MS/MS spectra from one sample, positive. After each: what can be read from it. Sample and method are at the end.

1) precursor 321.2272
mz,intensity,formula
171.1379,100,C10H19O2+
57.0705,22,C4H9+
303.3233,8,
116.9778,5,
112.1460,5,
Result: Ion C16H33O6+, likely [M+H]+ of C16H32O6; structure open. (p = 0.77). Retention time: 8.0 min.
Possible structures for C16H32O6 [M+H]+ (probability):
  CCCCC(CC)C(=O)OCCOCCOCCOCCO 43%
  2-[2-[2-(2-hydroxyethoxy)ethoxy]ethoxy]ethyl octanoate, CCCCCCCC(=O)OCCOCCOCCOCCO 37%
  not listed 20%

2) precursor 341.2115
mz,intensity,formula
341.2108,100,C22H29O3+ (precursor)
155.0854,23,C12H11+
219.2047,11,
173.0959,7,C12H13O+
213.1263,5,
247.7252,3,
57.9683,3,
129.1730,3,
91.0575,2,
326.9910,2,
Result: The ion is C22H29O3+. A better scan would help confirm this. (p = 0.97). Retention time: 9.3 min.
Possible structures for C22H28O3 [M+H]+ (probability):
  CC(=O)OC1CCC2C3C=CC4=CC(=O)C5CC5C4(C)C3CCC12C 24%
  C=C1CC2C3C=CC4=CC(=O)CCC4(C)C3CCC2(C)C1(O)C(C)=O 4%
  not listed 72%

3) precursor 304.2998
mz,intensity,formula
304.3000,100,C21H38N+ (precursor)
80.0500,47,C5H6N+
218.2569,12,
90.9768,8,
57.0704,6,C4H9+
129.9875,3,
194.9882,3,
182.9700,2,
119.1542,2,
102.0201,2,
80.9233,2,
Result: Likely Cetylpyridinium, CCCCCCCCCCCCCCCC[n+]1ccccc1 or a close isomer (C21H38N, [M]+). Class: Pyridines and derivatives. A better scan would help confirm this. (p = 0.86). Retention time: 10.4 min.
Possible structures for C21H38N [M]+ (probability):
  Cetylpyridinium, CCCCCCCCCCCCCCCC[n+]1ccccc1 86%
  not listed 14%

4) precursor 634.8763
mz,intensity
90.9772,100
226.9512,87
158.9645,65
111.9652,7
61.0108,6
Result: Likely inorganic or metal-containing ion. (p = 0.80). Retention time: 10.4 min.

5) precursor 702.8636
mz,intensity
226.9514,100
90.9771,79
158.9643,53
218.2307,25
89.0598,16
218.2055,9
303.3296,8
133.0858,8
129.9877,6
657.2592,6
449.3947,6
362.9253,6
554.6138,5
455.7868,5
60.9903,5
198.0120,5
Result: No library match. No formula scored well. Fragments with one fitting formula: 133.0858 C6H13O3+, 89.0598 C4H9O2+. Commonly read as 89.0598 (polyethylene glycol unit), though other structures fit. Retention time: 10.5 min.

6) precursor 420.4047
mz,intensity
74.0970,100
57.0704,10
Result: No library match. No formula scored well. Fragments with one fitting formula: 74.0970 C4H12N+, 57.0704 C4H9+. Retention time: 11.0 min.

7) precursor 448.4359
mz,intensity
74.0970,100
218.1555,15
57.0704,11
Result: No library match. No formula scored well. Fragments with one fitting formula: 74.0970 C4H12N+, 57.0704 C4H9+. Retention time: 11.4 min.

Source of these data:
Acquired on: Q Exactive HF
Run type: blank
Study: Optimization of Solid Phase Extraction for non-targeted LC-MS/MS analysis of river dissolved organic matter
